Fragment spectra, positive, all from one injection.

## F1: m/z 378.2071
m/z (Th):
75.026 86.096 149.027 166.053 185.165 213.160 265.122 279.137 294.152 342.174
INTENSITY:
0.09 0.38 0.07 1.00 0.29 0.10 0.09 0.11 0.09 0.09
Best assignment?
C16H32N3O5S+; most likely C16H31N3O5S as [M+H]+. No structure assigned. It comes off at 35 s.
Structure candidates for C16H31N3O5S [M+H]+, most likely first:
  CC(C)CC(N)C(=O)NC(C(=O)NC(CCS(C)=O)C(=O)O)C(C)C (in silico), p=0.12
  CCC(C)C(N)C(=O)NC(C(=O)NC(CCS(C)=O)C(=O)O)C(C)C (in silico), p=0.07
  something else, p=0.81
Annotated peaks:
  75.026: C3H7S+
  86.096: C5H12N+
  149.027: C5H9O3S+
  166.053: C5H12NO3S+
  185.165: C10H21N2O+ (loss of C6H11NO4S)
  213.160: C11H21N2O2+ (loss of C5H11NO3S)
  265.122: C10H21N2O4S+ (loss of C6H11NO)
  279.137: C11H23N2O4S+ (loss of C5H9NO)

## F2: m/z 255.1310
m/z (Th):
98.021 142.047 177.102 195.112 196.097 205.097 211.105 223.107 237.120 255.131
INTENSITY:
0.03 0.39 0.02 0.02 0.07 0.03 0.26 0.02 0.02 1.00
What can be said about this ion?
[M+Na]+ of C10H20N2O4; a weak lead is Thr-Ile, CCC(C)C(NC(=O)C(N)C(C)O)C(=O)O or something close to it. It comes off at 36 s.
Annotated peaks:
  98.021: C2H5NNaO2+ (loss of C8H15NO2)
  142.047: C4H9NNaO3+ (loss of C6H11NO)
  177.102: C10H13N2O+ (loss of H7NaO3)
  195.112: C10H15N2O2+ (loss of H5NaO2)
  196.097: C10H14NO3+ (loss of H6NNaO)
  211.105: C8H16N2NaO3+ (loss of C2H4O)
  237.120: C10H18N2NaO3+ (loss of H2O)
  255.131: C10H20N2NaO4+ (precursor)

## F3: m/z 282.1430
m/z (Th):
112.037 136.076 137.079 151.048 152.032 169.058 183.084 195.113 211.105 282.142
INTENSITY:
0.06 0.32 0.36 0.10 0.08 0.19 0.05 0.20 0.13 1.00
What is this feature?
C11H21N3NaO4+; most likely C11H21N3O4 as [M+Na]+. No structure assigned. This ion alone may not settle the call. It comes off at 37 s.
Annotated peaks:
  112.037: C3H7NNaO2+ (loss of C8H14N2O2)
  136.076: C8H10NO+ (loss of C3H11N2NaO3)
  151.048: C5H8N2NaO2+ (loss of C6H13NO2)
  152.032: C5H7NNaO3+ (loss of C6H14N2O)
  169.058: C5H10N2NaO3+ (loss of C6H11NO)
  195.113: C10H15N2O2+ (loss of CH6NNaO2)
  211.105: C8H16N2NaO3+ (loss of C3H5NO)
  282.142: C11H21N3NaO4+ (precursor)

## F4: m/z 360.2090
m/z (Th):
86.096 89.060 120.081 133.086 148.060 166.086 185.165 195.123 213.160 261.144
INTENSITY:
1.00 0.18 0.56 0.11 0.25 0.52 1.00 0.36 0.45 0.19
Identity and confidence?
Low-mass fragments fit 120.081 C8H10N+, 89.060 C4H9O2+, 86.096 C5H12N+. It comes off at 37 s.

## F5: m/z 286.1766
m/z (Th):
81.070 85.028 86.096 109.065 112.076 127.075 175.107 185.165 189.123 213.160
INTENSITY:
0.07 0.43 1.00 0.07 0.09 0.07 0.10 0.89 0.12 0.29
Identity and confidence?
Best ion formula, uncertain: C13H24N3O4+. This scan alone may not settle the call. It comes off at 40 s.
Structure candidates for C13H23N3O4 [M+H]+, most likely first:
  Gly-Leu-Pro, CC(C)CC(NC(=O)CN)C(=O)N1CCCC1C(=O)O, p=0.09
  Ala-Val-Pro, CC(N)C(=O)NC(C(=O)N1CCCC1C(=O)O)C(C)C, p=0.06
  Gly-Ile-Pro, CCC(C)C(NC(=O)CN)C(=O)N1CCCC1C(=O)O, p=0.04
  CC(C)CC(N)C(=O)NCC(=O)N1CCCC1C(=O)O, p=0.04
  something else, p=0.77
Annotated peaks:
  81.070: C6H9+
  85.028: C4H5O2+
  86.096: C5H12N+
  109.065: C7H9O+ (loss of C6H15N3O3)
  112.076: C6H10NO+ (loss of C7H14N2O3)
  127.075: C7H11O2+ (loss of C6H13N3O2)
  175.107: C7H15N2O3+ (loss of C6H9NO)
  185.165: C10H21N2O+ (loss of C3H3NO3)
  189.123: C8H17N2O3+ (loss of C5H7NO)
  213.160: C11H21N2O2+ (loss of C2H3NO2)

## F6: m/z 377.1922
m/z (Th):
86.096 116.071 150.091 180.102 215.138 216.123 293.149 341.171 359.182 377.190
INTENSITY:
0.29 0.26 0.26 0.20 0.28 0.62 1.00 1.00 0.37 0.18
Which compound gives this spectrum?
C16H29N2O8+; most likely C16H28N2O8 as [M+H]+. No structure assigned. It comes off at 42 s.
Structure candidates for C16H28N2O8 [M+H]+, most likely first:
  CC(C)C(NCC(=O)C(O)C(O)C(O)CO)C(=O)N1CCCC1C(=O)O (in silico), p=0.09
  CC(C)C(NCC1(O)OC(CO)C(O)C1O)C(=O)N1CCCC1C(=O)O (in silico), p=0.05
  something else, p=0.86
Annotated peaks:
  86.096: C5H12N+
  116.071: C5H10NO2+
  150.091: C9H12NO+
  180.102: C10H14NO2+ (loss of C6H15NO6)
  215.138: C10H19N2O3+ (loss of C6H10O5)
  216.123: C10H18NO4+ (loss of C6H11NO4)
  293.149: C15H21N2O4+ (loss of CH8O4)
  341.171: C16H25N2O6+ (loss of 2 H2O)
  359.182: C16H27N2O7+ (loss of H2O)
  377.190: C16H29N2O8+ (precursor)

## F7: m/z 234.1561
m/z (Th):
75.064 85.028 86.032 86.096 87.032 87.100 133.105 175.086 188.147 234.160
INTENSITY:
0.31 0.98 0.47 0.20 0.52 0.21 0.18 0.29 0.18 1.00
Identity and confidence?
Low-mass fragments fit 86.096 C5H12N+. It comes off at 42 s.

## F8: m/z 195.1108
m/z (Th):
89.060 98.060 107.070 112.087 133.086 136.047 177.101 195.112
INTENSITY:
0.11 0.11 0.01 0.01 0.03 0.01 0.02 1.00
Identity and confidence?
Possibly a dimer of the ion at 98.060. Precursor loses H2O to 177.101. Low-mass fragments fit 89.060 C4H9O2+. It comes off at 46 s.

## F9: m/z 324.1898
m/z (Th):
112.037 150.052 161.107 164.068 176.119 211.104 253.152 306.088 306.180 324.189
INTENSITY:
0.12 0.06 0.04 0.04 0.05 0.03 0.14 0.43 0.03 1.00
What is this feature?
Composition C14H27N3NaO4+; not identified further. This ion alone may not settle the call. It comes off at 47 s.

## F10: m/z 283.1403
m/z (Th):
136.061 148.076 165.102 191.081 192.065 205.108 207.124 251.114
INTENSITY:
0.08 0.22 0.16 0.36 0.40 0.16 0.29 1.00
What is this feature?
Best ion formula, uncertain: C12H19N4O4+. It comes off at 47 s.
Structure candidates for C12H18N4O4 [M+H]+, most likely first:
  COC(=O)N1CCc2c(nc(N(C)CCO)[nH]c2=O)C1, p=0.10
  something else, p=0.90
Annotated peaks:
  136.061: C4H10NO4+ (loss of C8H9N3)
  148.076: C9H10NO+ (loss of C3H9N3O3)
  165.102: C9H13N2O+ (loss of C3H6N2O3)
  191.081: C10H11N2O2+ (loss of C2H8N2O2)
  192.065: C10H10NO3+ (loss of C2H9N3O)
  205.108: C10H13N4O+ (loss of C2H6O3)
  207.124: C10H15N4O+ (loss of C2H4O3)
  251.114: C11H15N4O3+ (loss of CH4O)

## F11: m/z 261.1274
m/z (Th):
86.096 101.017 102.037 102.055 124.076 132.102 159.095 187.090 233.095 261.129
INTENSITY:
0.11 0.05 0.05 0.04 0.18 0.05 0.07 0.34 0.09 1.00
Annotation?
Candidate ion formulas, none certain: C11H21N2O3S+ 0.30. Precursor loses C2H4 to 233.095. Low-mass fragments fit 102.055 C4H8NO2+, 86.096 C5H12N+. It comes off at 53 s.

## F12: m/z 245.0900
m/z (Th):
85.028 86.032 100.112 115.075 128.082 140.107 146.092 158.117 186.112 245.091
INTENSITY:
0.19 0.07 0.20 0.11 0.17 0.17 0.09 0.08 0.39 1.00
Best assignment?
Composition C11H14N2NaO3+; not identified further. This ion alone may not settle the call. It comes off at 53 s.

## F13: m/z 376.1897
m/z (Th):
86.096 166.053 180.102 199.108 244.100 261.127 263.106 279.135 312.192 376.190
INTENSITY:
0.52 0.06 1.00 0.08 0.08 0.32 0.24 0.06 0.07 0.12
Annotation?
Candidate ion formulas, none certain: C16H30N3O5S+ 0.16. Low-mass fragments fit 86.096 C5H12N+. It comes off at 55 s.

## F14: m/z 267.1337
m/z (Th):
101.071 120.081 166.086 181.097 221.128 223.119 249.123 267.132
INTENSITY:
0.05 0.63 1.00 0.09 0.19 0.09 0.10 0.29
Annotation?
Likely H-Thr-Phe-OH, CC(O)C(N)C(=O)NC(Cc1ccccc1)C(=O)O or a close isomer (C13H18N2O4, [M+H]+). It comes off at 60 s.
Structure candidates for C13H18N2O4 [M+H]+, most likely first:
  H-Thr-Phe-OH, CC(O)C(N)C(=O)NC(Cc1ccccc1)C(=O)O, p=0.85
  something else, p=0.15
Annotated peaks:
  101.071: C4H9N2O+ (loss of C9H10O3)
  120.081: C8H10N+ (loss of C5H9NO4)
  166.086: C9H12NO2+ (loss of C4H7NO2)
  181.097: C9H13N2O2+ (loss of C4H6O2)
  221.128: C12H17N2O2+ (loss of CH2O2)
  249.123: C13H17N2O3+ (loss of H2O)
  267.132: C13H19N2O4+ (precursor)

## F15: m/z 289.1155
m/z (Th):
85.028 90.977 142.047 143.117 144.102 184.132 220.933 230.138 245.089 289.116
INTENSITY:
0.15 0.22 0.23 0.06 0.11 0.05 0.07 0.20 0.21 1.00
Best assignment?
C13H18N2NaO4+; most likely C13H18N2O4 as [M+Na]+. No structure assigned. It comes off at 63 s.
Structure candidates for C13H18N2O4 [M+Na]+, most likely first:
  H-Thr-Phe-OH, CC(O)C(N)C(=O)NC(Cc1ccccc1)C(=O)O, p=0.32
  something else, p=0.68
Annotated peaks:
  85.028: C4H5O2+
  142.047: C4H9NNaO3+ (loss of C9H9NO)
  143.117: C7H15N2O+ (loss of C6H3NaO3)
  144.102: C7H14NO2+ (loss of C6H4NNaO2)
  245.089: C11H14N2NaO3+ (loss of C2H4O)
  289.116: C13H18N2NaO4+ (precursor)

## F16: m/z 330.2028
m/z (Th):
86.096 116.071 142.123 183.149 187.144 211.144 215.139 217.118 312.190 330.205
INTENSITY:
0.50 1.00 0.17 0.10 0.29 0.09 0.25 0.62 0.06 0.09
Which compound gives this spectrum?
[M+H]+ of C15H27N3O5; a weak lead is Ile-Thr-Pro, CCC(C)C(N)C(=O)NC(C(=O)N1CCCC1C(=O)O)C(C)O or something close to it. It comes off at 63 s.
Structure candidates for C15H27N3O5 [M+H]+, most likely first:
  Ile-Thr-Pro, CCC(C)C(N)C(=O)NC(C(=O)N1CCCC1C(=O)O)C(C)O, p=0.25
  Leu-Thr-Pro, CC(C)CC(N)C(=O)NC(C(=O)N1CCCC1C(=O)O)C(C)O, p=0.13
  something else, p=0.62
Annotated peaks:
  86.096: C5H12N+
  116.071: C5H10NO2+
  142.123: C8H16NO+ (loss of C7H12N2O4)
  183.149: C10H19N2O+ (loss of C5H9NO4)
  187.144: C9H19N2O2+ (loss of C6H9NO3)
  211.144: C11H19N2O2+ (loss of C4H9NO3)
  215.139: C10H19N2O3+ (loss of C5H9NO2)
  217.118: C9H17N2O4+ (loss of C6H11NO)
  312.190: C15H26N3O4+ (loss of H2O)
  330.205: C15H28N3O5+ (precursor)

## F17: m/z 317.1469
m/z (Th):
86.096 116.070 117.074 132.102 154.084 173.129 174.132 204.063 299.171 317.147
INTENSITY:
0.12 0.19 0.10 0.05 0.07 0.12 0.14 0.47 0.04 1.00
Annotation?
C15H22N2NaO4+; most likely C15H22N2O4 as [M+Na]+. No structure assigned. It comes off at 64 s.
Structure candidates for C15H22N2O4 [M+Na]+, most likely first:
  Ile-Tyr, CCC(C)C(N)C(=O)NC(Cc1ccc(O)cc1)C(=O)O, p=0.05
  H-Leu-Tyr-OH, CC(C)CC(N)C(=O)NC(Cc1ccc(O)cc1)C(=O)O, p=0.05
  something else, p=0.90
Annotated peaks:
  86.096: C5H12N+
  116.070: C5H10NO2+
  132.102: C6H14NO2+ (loss of C9H8NNaO2)
  154.084: C6H13NNaO2+ (loss of C9H9NO2)
  173.129: C8H17N2O2+ (loss of C7H5NaO2)
  204.063: C9H11NNaO3+ (loss of C6H11NO)
  317.147: C15H22N2NaO4+ (precursor)

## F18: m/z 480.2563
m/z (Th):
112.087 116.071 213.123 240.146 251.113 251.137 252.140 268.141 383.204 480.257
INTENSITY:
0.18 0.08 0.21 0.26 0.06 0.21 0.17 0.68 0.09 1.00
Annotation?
Low-mass fragments fit 116.071 C5H10NO2+. It comes off at 64 s.

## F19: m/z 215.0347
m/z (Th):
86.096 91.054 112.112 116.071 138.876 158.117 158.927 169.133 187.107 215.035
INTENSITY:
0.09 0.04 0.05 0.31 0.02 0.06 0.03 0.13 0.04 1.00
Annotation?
Low-mass fragments fit 91.054 C7H7+. It comes off at 65 s.

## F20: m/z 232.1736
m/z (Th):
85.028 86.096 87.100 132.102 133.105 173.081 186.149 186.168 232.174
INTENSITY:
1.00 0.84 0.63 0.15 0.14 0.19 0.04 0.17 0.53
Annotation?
C11H23N2O3+; most likely C11H22N2O3 as [M+H]+. No structure assigned. The selected precursor is its M+1 isotope peak. It comes off at 65 s.

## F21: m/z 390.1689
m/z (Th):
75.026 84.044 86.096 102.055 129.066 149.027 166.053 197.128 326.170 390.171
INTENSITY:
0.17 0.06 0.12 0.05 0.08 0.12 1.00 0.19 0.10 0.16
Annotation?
C16H28N3O6S+; most likely C16H27N3O6S as [M+H]+. No structure assigned. It comes off at 71 s.
Annotated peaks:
  75.026: C3H7S+
  84.044: C4H6NO+
  86.096: C5H12N+
  102.055: C4H8NO2+
  129.066: C5H9N2O2+
  149.027: C5H9O3S+
  166.053: C5H12NO3S+
  197.128: C10H17N2O2+ (loss of C6H11NO4S)
  326.170: C15H24N3O5+ (loss of CH4OS)
  390.171: C16H28N3O6S+ (precursor)

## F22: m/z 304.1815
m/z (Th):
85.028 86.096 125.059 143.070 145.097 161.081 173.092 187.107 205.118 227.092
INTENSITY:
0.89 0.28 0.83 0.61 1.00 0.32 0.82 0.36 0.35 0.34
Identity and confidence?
Low-mass fragments fit 145.097 C6H13N2O2+, 86.096 C5H12N+, 85.028 C4H5O2+. It comes off at 74 s.

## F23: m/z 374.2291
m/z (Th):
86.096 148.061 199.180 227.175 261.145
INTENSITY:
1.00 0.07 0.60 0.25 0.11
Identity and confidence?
[M+H]+ of C17H31N3O6; a weak lead is Ile-Leu-Glu, CCC(C)C(N)C(=O)NC(CC(C)C)C(=O)NC(CCC(=O)O)C(=O)O or something close to it. It comes off at 74 s.
Structure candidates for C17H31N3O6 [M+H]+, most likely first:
  Ile-Ile-Glu, CCC(C)C(N)C(=O)NC(C(=O)NC(CCC(=O)O)C(=O)O)C(C)CC, p=0.06
  Leu-Leu-Glu, CC(C)CC(N)C(=O)NC(CC(C)C)C(=O)NC(CCC(=O)O)C(=O)O, p=0.06
  Ile-Leu-Glu, CCC(C)C(N)C(=O)NC(CC(C)C)C(=O)NC(CCC(=O)O)C(=O)O, p=0.05
  something else, p=0.83
Annotated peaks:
  86.096: C5H12N+
  148.061: C5H10NO4+
  199.180: C11H23N2O+ (loss of C6H9NO5)
  227.175: C12H23N2O2+ (loss of C5H9NO4)
  261.145: C11H21N2O5+ (loss of C6H11NO)

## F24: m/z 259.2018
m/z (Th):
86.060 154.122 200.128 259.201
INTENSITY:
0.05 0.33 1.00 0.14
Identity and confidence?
Best ion formula, uncertain: C13H27N2O3+. It comes off at 76 s.
Annotated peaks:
  86.060: C4H8NO+ (loss of C9H19NO2)
  154.122: C9H16NO+ (loss of C4H11NO2)
  200.128: C10H18NO3+ (loss of C3H9N)
  259.201: C13H27N2O3+ (precursor)

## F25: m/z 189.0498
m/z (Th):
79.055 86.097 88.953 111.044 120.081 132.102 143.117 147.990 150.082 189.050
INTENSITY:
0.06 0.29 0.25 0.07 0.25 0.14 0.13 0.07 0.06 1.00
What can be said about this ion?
Unknown. It comes off at 81 s.

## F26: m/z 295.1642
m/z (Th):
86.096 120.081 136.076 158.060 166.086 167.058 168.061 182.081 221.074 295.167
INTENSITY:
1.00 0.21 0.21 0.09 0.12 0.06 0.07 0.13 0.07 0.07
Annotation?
[M+H]+ of C15H22N2O4; a weak lead is H-Leu-Tyr-OH, CC(C)CC(N)C(=O)NC(Cc1ccc(O)cc1)C(=O)O or something close to it. Likely class: Carboxylic acids and derivatives. It comes off at 90 s.
Structure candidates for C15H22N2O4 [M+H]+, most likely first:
  H-Leu-Tyr-OH, CC(C)CC(N)C(=O)NC(Cc1ccc(O)cc1)C(=O)O, p=0.62
  Ile-Tyr, CCC(C)C(N)C(=O)NC(Cc1ccc(O)cc1)C(=O)O, p=0.11
  something else, p=0.27
Annotated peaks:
  86.096: C5H12N+
  120.081: C8H10N+ (loss of C7H13NO4)
  136.076: C8H10NO+ (loss of C7H13NO3)
  158.060: C10H8NO+ (loss of C5H15NO3)
  166.086: C9H12NO2+ (loss of C6H11NO2)
  182.081: C9H12NO3+ (loss of C6H11NO)
  295.167: C15H23N2O4+ (precursor)

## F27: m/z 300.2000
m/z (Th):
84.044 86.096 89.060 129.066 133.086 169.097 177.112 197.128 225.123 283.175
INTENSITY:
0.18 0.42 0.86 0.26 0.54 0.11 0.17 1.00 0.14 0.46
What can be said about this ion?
Composition C12H30NO7+; not identified further. It comes off at 93 s.
Annotated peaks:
  89.060: C4H9O2+
  133.086: C6H13O3+ (loss of C6H17NO4)
  283.175: C12H27O7+ (loss of NH3)

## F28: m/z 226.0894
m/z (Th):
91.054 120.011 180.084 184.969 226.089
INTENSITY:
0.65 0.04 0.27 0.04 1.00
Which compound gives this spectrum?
[M+H]+ of C11H15NO2S; a weak lead is 2-(benzylamino)-4-sulfanylbutanoic acid, O=C(O)C(CCS)NCc1ccccc1 or something close to it. It comes off at 94 s.
Structure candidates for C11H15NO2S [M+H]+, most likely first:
  2-(benzylamino)-4-sulfanylbutanoic acid, O=C(O)C(CCS)NCc1ccccc1, p=0.18
  something else, p=0.82
Annotated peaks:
  91.054: C7H7+ (loss of C4H9NO2S)
  120.011: C3H6NO2S+ (loss of C8H10)
  180.084: C10H14NS+ (loss of CH2O2)
  226.089: C11H16NO2S+ (precursor)

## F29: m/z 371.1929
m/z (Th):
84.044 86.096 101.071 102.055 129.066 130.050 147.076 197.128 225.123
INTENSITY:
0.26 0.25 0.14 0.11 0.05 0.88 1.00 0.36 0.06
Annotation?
C16H27N4O6+; most likely C16H26N4O6 as [M+H]+. No structure assigned. Likely class: Carboxylic acids and derivatives. It comes off at 95 s.
Structure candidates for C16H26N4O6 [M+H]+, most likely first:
  CC(C)CC(NC(=O)C1CCC(=O)N1)C(=O)NC(CCC(N)=O)C(=O)O (in silico), p=0.07
  CCC(C)C(NC(=O)C1CCC(=O)N1)C(=O)NC(CCC(N)=O)C(=O)O (in silico), p=0.05
  something else, p=0.88
Annotated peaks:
  84.044: C4H6NO+
  86.096: C5H12N+
  101.071: C4H9N2O+
  102.055: C4H8NO2+
  129.066: C5H9N2O2+
  130.050: C5H8NO3+
  147.076: C5H11N2O3+
  197.128: C10H17N2O2+ (loss of C6H10N2O4)
  225.123: C11H17N2O3+ (loss of C5H10N2O3)

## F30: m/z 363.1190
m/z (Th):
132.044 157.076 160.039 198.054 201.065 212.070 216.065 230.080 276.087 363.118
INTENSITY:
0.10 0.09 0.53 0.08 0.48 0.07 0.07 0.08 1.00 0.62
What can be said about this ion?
Reads as metal adduct ion. It comes off at 99 s.

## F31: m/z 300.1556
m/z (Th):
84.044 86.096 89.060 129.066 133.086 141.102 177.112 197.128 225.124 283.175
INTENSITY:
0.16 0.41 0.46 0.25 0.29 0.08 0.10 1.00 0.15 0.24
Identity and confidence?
C13H22N3O5+; most likely C13H21N3O5 as [M+H]+. No structure assigned. It comes off at 102 s.
Annotated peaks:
  84.044: C4H6NO+
  86.096: C5H12N+
  89.060: C4H9O2+
  129.066: C5H9N2O2+ (loss of C8H13NO3)
  133.086: C6H13O3+ (loss of C7H9N3O2)
  141.102: C7H13N2O+ (loss of C6H9NO4)
  177.112: C8H17O4+ (loss of C5H5N3O)
  197.128: C10H17N2O2+ (loss of C3H5NO3)
  225.124: C11H17N2O3+ (loss of C2H5NO2)

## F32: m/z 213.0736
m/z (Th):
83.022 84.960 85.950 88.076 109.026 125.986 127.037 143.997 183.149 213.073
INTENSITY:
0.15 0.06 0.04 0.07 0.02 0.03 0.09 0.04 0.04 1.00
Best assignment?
Composition C8H14NaO5+; not identified further. This ion alone may not settle the call. It comes off at 107 s.

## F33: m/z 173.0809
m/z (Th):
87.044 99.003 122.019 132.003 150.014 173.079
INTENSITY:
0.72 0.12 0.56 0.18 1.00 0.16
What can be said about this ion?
Best ion formula, uncertain: C8H13O4+. This spectrum alone may not be enough to confirm it. Much of the strong signal is not assigned to this ion. It comes off at 111 s.

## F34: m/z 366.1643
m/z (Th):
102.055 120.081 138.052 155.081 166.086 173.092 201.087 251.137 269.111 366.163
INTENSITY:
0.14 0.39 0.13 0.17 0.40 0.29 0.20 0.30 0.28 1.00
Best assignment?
Best ion formula, uncertain: C15H25N3NaO6+. It comes off at 115 s.
Annotated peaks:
  102.055: C4H8NO2+
  120.081: C8H10N+
  138.052: C5H9NNaO2+
  155.081: C7H11N2O2+
  166.086: C9H12NO2+
  173.092: C7H13N2O3+ (loss of C8H12NNaO3)
  201.087: C8H13N2O4+ (loss of C7H12NNaO2)
  251.137: C11H20N2NaO3+ (loss of C4H5NO3)
  269.111: C10H18N2NaO5+ (loss of C5H7NO)
  366.163: C15H25N3NaO6+ (precursor)

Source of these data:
Source: Tunicata
Instrument: Q Exactive
Preparation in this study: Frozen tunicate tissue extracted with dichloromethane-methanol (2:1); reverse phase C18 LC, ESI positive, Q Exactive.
Study design: Didemnid tunicates were collected around Algoa Bay, extracted for untargeted LC-MS/MS. The data were used for feature-based molecular networking and GNPS ion identity networking to explore natural products across tunicate species and sites.
Material: tunicate tissue
Method: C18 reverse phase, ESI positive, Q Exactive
Strain: Didemnum sp - Orange
Extract: dichloromethane-methanol (2:1)
Study: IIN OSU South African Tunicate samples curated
